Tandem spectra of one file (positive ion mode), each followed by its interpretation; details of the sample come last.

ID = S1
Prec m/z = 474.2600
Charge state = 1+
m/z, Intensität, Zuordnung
59.0496, 1662, C3H7O+
81.0700, 1656, C6H9+
83.0856, 1432, C6H11+
93.0699, 2084, C7H9+
95.0491, 1148, C6H7O+
95.0855, 2126, C7H11+
97.1012, 2010, C7H13+
99.0440, 1701, C5H7O2+
107.0855, 2342, C8H11+
109.0648, 1162, C7H9O+
109.1012, 1448, C8H13+
111.0804, 1529, C7H11O+
121.1012, 2219, 
123.0804, 1448, 
125.0961, 4213, 
131.0855, 1390, C10H11+
133.1012, 1428, 
149.0961, 4021, 
153.0910, 1197, C9H13O2+
163.1118, 1546, C11H15O+
175.0963, 1089, C8H15O4+
189.1122, 2629, C9H17O4+
213.1121, 6664, C11H17O4+
227.1278, 9999, C12H19O4+
228.1313, 1343, 
231.1223, 2654, 
245.1379, 3071, 
439.2312, 3518, 
END
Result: Best ion formula, uncertain: C21H42NNaO7P+. The call may need more than this one scan. RT = 188 s

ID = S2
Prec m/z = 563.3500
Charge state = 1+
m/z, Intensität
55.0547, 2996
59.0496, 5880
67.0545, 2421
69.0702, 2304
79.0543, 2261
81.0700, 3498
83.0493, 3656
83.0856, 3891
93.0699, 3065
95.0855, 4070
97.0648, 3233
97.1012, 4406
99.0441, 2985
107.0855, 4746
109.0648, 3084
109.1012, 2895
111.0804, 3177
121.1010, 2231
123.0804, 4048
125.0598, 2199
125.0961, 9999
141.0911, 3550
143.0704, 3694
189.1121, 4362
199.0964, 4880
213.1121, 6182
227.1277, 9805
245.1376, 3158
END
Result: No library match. Ranked ion formulas (unconfirmed): C32H52O6P+, score 0.38. Small ions: 143.0704 C7H11O3+, 141.0911 C8H13O2+, 125.0598 C7H9O2+, 111.0804 C7H11O+, 109.1012 C8H13+, 109.0648 C7H9O+, 107.0855 C8H11+, 99.0441 C5H7O2+, 97.1012 C7H13+, 97.0648 C6H9O+, 95.0855 C7H11+, 93.0699 C7H9+, 83.0856 C6H11+, 83.0493 C5H7O+, 81.0700 C6H9+, 79.0543 C6H7+, 69.0702 C5H9+, 67.0545 C5H7+, 59.0496 C3H7O+, 55.0547 C4H7+. RT = 188 s

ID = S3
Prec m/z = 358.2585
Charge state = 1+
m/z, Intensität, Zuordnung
69.0338, 2409, C4H5O+
71.0494, 2201, C4H7O+
81.0700, 3440, C6H9+
93.0699, 3444, C7H9+
95.0856, 4890, C7H11+
97.0285, 2641, C5H5O2+
97.0648, 2352, C6H9O+
99.0441, 2461, C5H7O2+
99.0804, 2364, C6H11O+
107.0855, 3659, C8H11+
109.0648, 2990, C7H9O+
109.1012, 4726, C8H13+
111.0804, 2273, C7H11O+
123.0804, 3044, 
125.0597, 6176, C7H9O2+
125.0961, 3711, 
133.1012, 2512, 
137.0961, 2597, C9H13O+
141.0909, 2254, C8H13O2+
149.0962, 2196, 
153.0910, 9999, C9H13O2+
155.1067, 3889, C9H15O2+
167.1067, 3195, C10H15O2+ loss of C9H21NO3
183.1379, 3208, C11H19O2+ loss of C8H17NO3
195.1016, 3859, C11H15O3+ loss of C8H21NO2
213.1120, 6650, C11H17O4+ loss of C8H19NO
277.1794, 9540, C17H25O3+ loss of C2H11NO2
323.2213, 3808, C19H31O4+ loss of H2O + NH3
END
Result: Likely formula C19H32O5 ([M+NH4]+, ion C19H36NO5+). RT = 188 s

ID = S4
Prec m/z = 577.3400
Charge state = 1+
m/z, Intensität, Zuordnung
55.0547, 2593, C4H7+
59.0496, 5556, C3H7O+
79.0544, 2641, C6H7+
81.0700, 4326, C6H9+
83.0493, 2820, C5H7O+
83.0856, 3405, C6H11+
93.0699, 2695, C7H9+
95.0492, 8896, C6H7O+
95.0855, 3608, C7H11+
97.0648, 4357, C6H9O+
97.1012, 4563, C7H13+
99.0442, 2517, C5H7O2+
107.0856, 4614, C8H11+
109.1012, 2514, C8H13+
111.0805, 3361, C7H11O+
123.0804, 3742, 
125.0961, 9999, 
139.0755, 2561, C8H11O2+
143.0856, 8212, C11H11+
143.1066, 2937, C8H15O2+
159.1172, 3679, C12H15+
189.1125, 3403, C9H17O4+
201.1274, 7939, C14H17O+
213.1119, 3110, C11H17O4+
227.1275, 4458, C12H19O4+
245.1372, 2496, C12H21O5+
387.2384, 4033, C20H35O7+ loss of C12H14O2
577.3362, 7724, precursor
END
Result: Best ion formula, uncertain: C32H49O9+. This scan alone may not settle the call. RT = 189 s

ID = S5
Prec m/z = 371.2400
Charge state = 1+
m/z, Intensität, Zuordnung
59.0496, 3816, C3H7O+
67.0546, 5717, C5H7+
71.0495, 3823, C4H7O+
81.0701, 6791, C6H9+
93.0699, 4873, C7H9+
95.0492, 3635, C6H7O+
95.0856, 6078, C7H11+
97.0648, 4111, C6H9O+
97.1012, 3994, C7H13+
99.0441, 4855, C5H7O2+
99.0804, 3315, C6H11O+
107.0855, 6479, C8H11+
109.0648, 4155, C7H9O+
109.1012, 9916, C8H13+
111.0804, 3855, C7H11O+
119.0857, 3615, C9H11+
121.1012, 3869, 
123.0804, 6103, 
125.0961, 9999, 
127.1118, 4411, C8H15O+
133.1013, 3454, 
147.1169, 3349, C11H15+
155.1068, 4963, C9H15O2+
165.0911, 3535, C10H13O2+
167.0704, 3366, C9H11O3+
167.1068, 7924, C10H15O2+
183.1018, 9521, C10H15O3+ loss of C10H20O3
183.1367, 3982, 
END
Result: Best ion formula, uncertain: C20H35O6+. RT = 189 s

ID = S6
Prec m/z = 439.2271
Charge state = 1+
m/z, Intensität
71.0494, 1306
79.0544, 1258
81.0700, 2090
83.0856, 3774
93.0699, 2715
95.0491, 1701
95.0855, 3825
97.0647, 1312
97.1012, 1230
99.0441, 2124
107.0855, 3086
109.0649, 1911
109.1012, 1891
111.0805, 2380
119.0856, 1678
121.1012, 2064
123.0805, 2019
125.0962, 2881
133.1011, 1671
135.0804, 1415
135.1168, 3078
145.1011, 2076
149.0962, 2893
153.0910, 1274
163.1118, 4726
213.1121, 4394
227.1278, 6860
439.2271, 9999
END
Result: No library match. Ranked ion formulas (unconfirmed): C22H35N2O5S+, score 0.14. Small ions: 163.1118 C11H15O+, 145.1011 C11H13+, 135.1168 C10H15+, 119.0856 C9H11+, 111.0805 C7H11O+, 109.1012 C8H13+, 109.0649 C7H9O+, 107.0855 C8H11+, 99.0441 C5H7O2+, 97.1012 C7H13+, 95.0855 C7H11+, 93.0699 C7H9+, 83.0856 C6H11+, 81.0700 C6H9+, 79.0544 C6H7+, 71.0494 C4H7O+. RT = 189 s

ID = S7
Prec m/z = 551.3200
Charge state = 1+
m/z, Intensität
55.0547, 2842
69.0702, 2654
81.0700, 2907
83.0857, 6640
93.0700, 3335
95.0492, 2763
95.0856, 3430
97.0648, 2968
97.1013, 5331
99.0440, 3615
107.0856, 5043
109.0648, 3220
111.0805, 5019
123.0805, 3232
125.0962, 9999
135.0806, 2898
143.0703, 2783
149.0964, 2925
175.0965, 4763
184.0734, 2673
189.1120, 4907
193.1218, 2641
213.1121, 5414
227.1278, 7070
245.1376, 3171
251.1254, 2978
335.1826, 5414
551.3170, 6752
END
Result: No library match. Ranked ion formulas (unconfirmed): C28H48NaO9+, score 0.11. Small ions: 143.0703 C7H11O3+, 111.0805 C7H11O+, 109.0648 C7H9O+, 107.0856 C8H11+, 99.0440 C5H7O2+, 97.1013 C7H13+, 97.0648 C6H9O+, 95.0856 C7H11+, 95.0492 C6H7O+, 93.0700 C7H9+, 83.0857 C6H11+, 81.0700 C6H9+, 69.0702 C5H9+, 55.0547 C4H7+. RT = 190 s

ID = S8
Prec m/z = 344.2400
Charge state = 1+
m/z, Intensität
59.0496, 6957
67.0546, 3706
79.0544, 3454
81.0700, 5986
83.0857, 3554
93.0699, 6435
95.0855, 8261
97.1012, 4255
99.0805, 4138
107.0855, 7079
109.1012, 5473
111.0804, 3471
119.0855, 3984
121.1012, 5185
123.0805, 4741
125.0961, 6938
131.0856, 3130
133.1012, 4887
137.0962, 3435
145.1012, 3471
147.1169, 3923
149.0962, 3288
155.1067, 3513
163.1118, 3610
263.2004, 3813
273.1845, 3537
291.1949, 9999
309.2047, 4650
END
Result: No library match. No formula scored well. Small ions: 147.1169 C11H15+, 145.1012 C11H13+, 137.0962 C9H13O+, 131.0856 C10H11+, 119.0855 C9H11+, 109.1012 C8H13+, 107.0855 C8H11+, 99.0805 C6H11O+, 97.1012 C7H13+, 95.0855 C7H11+, 93.0699 C7H9+, 83.0857 C6H11+, 81.0700 C6H9+, 79.0544 C6H7+, 67.0546 C5H7+, 59.0496 C3H7O+. RT = 190 s

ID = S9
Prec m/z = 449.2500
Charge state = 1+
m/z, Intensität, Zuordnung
55.0547, 1571, C4H7+
67.0546, 1644, C5H7+
81.0700, 2646, C6H9+
93.0699, 2157, C7H9+
95.0855, 2143, C7H11+
97.1012, 3396, C7H13+
99.0441, 1894, C5H7O2+
107.0855, 2727, C8H11+
109.0648, 1643, C7H9O+
109.1012, 1860, C8H13+
121.1012, 2566, 
123.0804, 1705, 
125.0961, 5615, 
126.0995, 1811, 
133.0648, 3618, C9H9O+
133.1011, 1609, 
134.0681, 2236, 
139.1118, 2925, C9H15O+
189.1120, 3174, C9H17O4+
193.1202, 2459, C10H18NaO2+
203.1271, 1842, C10H19O4+
227.1278, 4055, C12H19O4+
228.1311, 2414, 
241.1430, 2164, C13H21O4+
242.1469, 2661, 
245.1381, 2196, C12H21O5+
430.2523, 2785, 
449.2508, 9999, precursor
END
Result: Likely formula C23H38O7 ([M+Na]+, ion C23H38NaO7+). This scan alone may not settle the call. RT = 190 s

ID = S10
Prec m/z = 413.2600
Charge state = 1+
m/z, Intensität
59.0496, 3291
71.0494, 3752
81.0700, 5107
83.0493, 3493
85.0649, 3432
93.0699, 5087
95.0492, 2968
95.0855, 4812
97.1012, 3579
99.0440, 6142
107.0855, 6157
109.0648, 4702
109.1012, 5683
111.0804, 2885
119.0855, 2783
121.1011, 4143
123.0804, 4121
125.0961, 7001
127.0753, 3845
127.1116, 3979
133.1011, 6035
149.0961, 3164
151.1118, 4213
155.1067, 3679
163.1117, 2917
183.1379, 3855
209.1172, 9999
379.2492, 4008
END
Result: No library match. No formula scored well. Small ions: 155.1067 C9H15O2+, 151.1118 C10H15O+, 119.0855 C9H11+, 109.1012 C8H13+, 109.0648 C7H9O+, 107.0855 C8H11+, 99.0440 C5H7O2+, 97.1012 C7H13+, 95.0855 C7H11+, 95.0492 C6H7O+, 93.0699 C7H9+, 85.0649 C5H9O+, 83.0493 C5H7O+, 81.0700 C6H9+, 71.0494 C4H7O+, 59.0496 C3H7O+. RT = 191 s

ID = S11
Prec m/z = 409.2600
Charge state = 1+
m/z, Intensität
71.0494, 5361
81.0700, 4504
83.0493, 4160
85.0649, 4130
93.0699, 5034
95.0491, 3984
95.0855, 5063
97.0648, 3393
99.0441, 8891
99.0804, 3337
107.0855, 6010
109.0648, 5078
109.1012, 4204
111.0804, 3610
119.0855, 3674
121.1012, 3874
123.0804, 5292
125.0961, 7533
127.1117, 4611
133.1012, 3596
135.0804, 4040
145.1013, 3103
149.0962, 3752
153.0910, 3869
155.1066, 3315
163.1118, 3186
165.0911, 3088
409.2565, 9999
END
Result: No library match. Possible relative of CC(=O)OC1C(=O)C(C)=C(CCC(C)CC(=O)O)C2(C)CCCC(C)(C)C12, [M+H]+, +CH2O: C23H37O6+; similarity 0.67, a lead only. Ranked ion formulas (unconfirmed): C24H33N4O2+, score 0.38; C23H37O6+, score 0.15. Small ions: 163.1118 C11H15O+, 145.1013 C11H13+, 127.1117 C8H15O+, 119.0855 C9H11+, 111.0804 C7H11O+, 109.1012 C8H13+, 107.0855 C8H11+, 99.0441 C5H7O2+, 97.0648 C6H9O+, 95.0855 C7H11+, 95.0491 C6H7O+, 93.0699 C7H9+, 85.0649 C5H9O+, 83.0493 C5H7O+, 81.0700 C6H9+, 71.0494 C4H7O+. RT = 191 s

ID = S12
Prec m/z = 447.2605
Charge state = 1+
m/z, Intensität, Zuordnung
55.0547, 2286, C4H7+
67.0546, 1893, C5H7+
69.0702, 1991, C5H9+
81.0700, 3454, C6H9+
83.0493, 2455, C5H7O+
83.0856, 2115, C6H11+
93.0699, 2522, C7H9+
95.0855, 1931, C7H11+
97.0648, 1506, C6H9O+
97.1012, 6620, C7H13+
107.0855, 3137, C8H11+
109.1012, 1786, C8H13+
121.1012, 5239, 
123.0804, 2362, 
125.0961, 8983, 
133.0648, 2888, C9H9O+
139.1117, 6484, C9H15O+
171.1017, 1794, C9H15O3+
189.1122, 5410, C9H17O4+
203.1277, 5859, C10H19O4+
227.1278, 9262, C12H19O4+
241.1433, 9999, C13H21O4+
242.1469, 1526, 
245.1382, 3825, C12H21O5+
259.1536, 3195, C13H23O5+ loss of C9H16O4
411.2374, 3730, C22H35O7+ loss of 2 H2O
429.2483, 6552, C22H37O8+ loss of H2O
430.2514, 1604, 
END
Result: Best ion formula, uncertain: C22H39O9+. RT = 191 s

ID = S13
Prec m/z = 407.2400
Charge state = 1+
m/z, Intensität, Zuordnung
67.0546, 1776, C5H7+
71.0494, 2108, C4H7O+
81.0701, 2732, C6H9+
83.0492, 1767, C5H7O+
85.0649, 1849, C5H9O+
93.0699, 2776, C7H9+
95.0492, 2335, C6H7O+
95.0856, 3994, C7H11+
99.0441, 3269, C5H7O2+
99.0805, 2228, C6H11O+
107.0855, 3195, C8H11+
109.0648, 2420, C7H9O+
109.1012, 3144, C8H13+
111.0805, 1957, C7H11O+
119.0856, 2141, C9H11+
121.1012, 2536, 
123.0804, 2661, 
125.0961, 3840, 
127.1118, 1789, C8H15O+
135.0806, 2311, 
137.0962, 1924, C9H13O+
149.0962, 2051, 
155.1067, 2191, C9H15O2+
163.1119, 1734, C11H15O+
165.0913, 1832, C10H13O2+
251.1253, 2035, C12H20NaO4+ loss of C9H16O2
333.2033, 3513, C18H30NaO4+ loss of C3H6O2
407.2408, 9999, precursor
END
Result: Best ion formula, uncertain: C21H36NaO6+. This ion alone may not settle the call. RT = 191 s

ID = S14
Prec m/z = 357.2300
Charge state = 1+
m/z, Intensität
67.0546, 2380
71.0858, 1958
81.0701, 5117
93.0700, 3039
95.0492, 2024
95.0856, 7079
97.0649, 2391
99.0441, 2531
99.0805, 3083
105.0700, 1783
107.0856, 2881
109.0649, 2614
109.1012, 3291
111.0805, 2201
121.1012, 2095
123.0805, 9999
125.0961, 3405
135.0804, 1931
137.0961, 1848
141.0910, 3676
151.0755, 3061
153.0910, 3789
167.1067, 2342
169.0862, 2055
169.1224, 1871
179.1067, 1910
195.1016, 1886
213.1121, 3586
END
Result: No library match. No formula scored well. Small ions: 169.1224 C10H17O2+, 137.0961 C9H13O+, 111.0805 C7H11O+, 109.1012 C8H13+, 109.0649 C7H9O+, 107.0856 C8H11+, 105.0700 C8H9+, 99.0805 C6H11O+, 99.0441 C5H7O2+, 97.0649 C6H9O+, 95.0856 C7H11+, 95.0492 C6H7O+, 93.0700 C7H9+, 81.0701 C6H9+, 71.0858 C5H11+, 67.0546 C5H7+. RT = 192 s

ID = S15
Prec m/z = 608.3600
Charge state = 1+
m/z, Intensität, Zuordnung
55.0547, 2318, C4H7+
59.0496, 1456, C3H7O+
67.0546, 2047, C5H7+
79.0544, 1514, C6H7+
81.0700, 2588, C6H9+
83.0857, 2661, C6H11+
93.0699, 2070, C7H9+
95.0492, 1344, C6H7O+
95.0855, 3672, C7H11+
97.0648, 1698, C6H9O+
97.1012, 5517, C7H13+
107.0856, 3574, C8H11+
109.1011, 1592, C8H13+
111.0806, 1409, C7H11O+
123.0805, 4531, 
125.0961, 9999, 
133.1011, 1427, 
141.0910, 2312, C8H13O2+
151.0754, 3620, C9H11O2+
153.0910, 1490, C9H13O2+
171.1019, 1683, C9H15O3+
189.1122, 6996, C9H17O4+
227.1280, 9599, C12H19O4+
228.1313, 1389, 
245.1382, 5712, C12H21O5+
385.2217, 1357, C20H33O7+
387.2402, 1517, 
415.2328, 1340, C21H35O8+ loss of C8H19NO4
END
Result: Best ion formula, uncertain: C29H54NO12+. RT = 192 s

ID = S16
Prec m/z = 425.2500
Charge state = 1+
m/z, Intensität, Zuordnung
55.0547, 2407, C4H7+
71.0495, 1999, C4H7O+
79.0544, 2324, C6H7+
81.0700, 3134, C6H9+
83.0493, 1828, C5H7O+
83.0857, 3342, C6H11+
93.0699, 3335, C7H9+
95.0492, 2091, C6H7O+
95.0855, 3952, C7H11+
97.1012, 1872, C7H13+
99.0441, 2890, C5H7O2+
107.0855, 4367, C8H11+
109.0648, 2411, C7H9O+
109.1011, 1980, C8H13+
111.0804, 2517, C7H11O+
119.0856, 1817, C9H11+
121.1012, 2544, 
123.0804, 2438, 
125.0961, 3881, 
127.1117, 1800, C8H15O+
135.0806, 1837, 
135.1168, 4401, C10H15+
145.1013, 2486, C11H13+
153.0911, 1814, C9H13O2+
163.1118, 6894, C11H15O+
181.1223, 1721, C11H17O2+
227.1278, 7685, C12H19O4+ loss of C11H18O3
425.2525, 9999, precursor
END
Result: Likely formula C23H36O7 ([M+H]+, ion C23H37O7+). RT = 193 s

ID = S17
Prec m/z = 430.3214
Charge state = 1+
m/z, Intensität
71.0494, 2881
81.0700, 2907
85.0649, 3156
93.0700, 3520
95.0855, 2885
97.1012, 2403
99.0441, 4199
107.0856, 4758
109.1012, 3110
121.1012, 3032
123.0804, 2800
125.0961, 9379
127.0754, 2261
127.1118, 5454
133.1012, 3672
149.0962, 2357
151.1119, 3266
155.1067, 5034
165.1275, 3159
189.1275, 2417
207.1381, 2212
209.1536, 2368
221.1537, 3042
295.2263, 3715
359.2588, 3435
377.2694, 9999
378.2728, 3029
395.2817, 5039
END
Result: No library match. No formula scored well. Small ions: 165.1275 C11H17O+, 155.1067 C9H15O2+, 151.1119 C10H15O+, 127.1118 C8H15O+, 127.0754 C7H11O2+, 109.1012 C8H13+, 107.0856 C8H11+, 99.0441 C5H7O2+, 97.1012 C7H13+, 95.0855 C7H11+, 93.0700 C7H9+, 85.0649 C5H9O+, 81.0700 C6H9+, 71.0494 C4H7O+. RT = 193 s

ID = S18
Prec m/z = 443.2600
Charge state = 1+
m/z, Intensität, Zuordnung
59.0496, 2959, C3H7O+
71.0495, 2563, C4H7O+
81.0701, 3171, C6H9+
83.0857, 2165, C6H11+
93.0699, 3154, C7H9+
95.0855, 3374, C7H11+
97.1012, 2749, C7H13+
99.0441, 3632, C5H7O2+
107.0855, 4309, C8H11+
109.0648, 3220, C7H9O+
109.1012, 2372, C8H13+
119.0856, 2246, C9H11+
121.1012, 2644, 
123.0805, 2035, 
125.0962, 4887, 
127.1118, 1926, C8H15O+
133.1012, 2390, 
135.1168, 3955, C10H15+
145.1012, 3171, C11H13+
151.0754, 5620, C9H11O2+
155.1068, 1948, C9H15O2+
163.0755, 3381, C10H11O2+
163.1118, 7797, C11H15O+
181.1224, 2101, C11H17O2+
217.1434, 5527, C11H21O4+
227.1279, 9999, C12H19O4+
283.1535, 2296, 
425.2536, 2990, 
END
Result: Best ion formula, uncertain: C21H40NaO8+. This ion alone may not settle the call. RT = 193 s

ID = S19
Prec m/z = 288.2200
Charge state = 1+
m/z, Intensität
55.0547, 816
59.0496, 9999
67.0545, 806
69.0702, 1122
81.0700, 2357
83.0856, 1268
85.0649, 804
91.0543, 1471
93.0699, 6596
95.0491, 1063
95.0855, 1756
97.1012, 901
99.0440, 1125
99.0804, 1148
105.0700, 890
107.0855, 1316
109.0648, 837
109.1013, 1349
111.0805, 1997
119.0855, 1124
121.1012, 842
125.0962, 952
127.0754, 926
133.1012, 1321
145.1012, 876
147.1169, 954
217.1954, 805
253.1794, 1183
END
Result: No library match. No formula scored well. Small ions: 109.1013 C8H13+, 97.1012 C7H13+, 95.0855 C7H11+, 85.0649 C5H9O+, 83.0856 C6H11+, 81.0700 C6H9+, 69.0702 C5H9+, 67.0545 C5H7+, 59.0496 C3H7O+, 55.0547 C4H7+. RT = 194 s

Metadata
Organism: Homo sapiens
Instrument: Q Exactive
Method: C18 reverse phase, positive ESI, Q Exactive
Time: day 5
Extract: ethanol-water (9:1)
Material: oral cavity swab
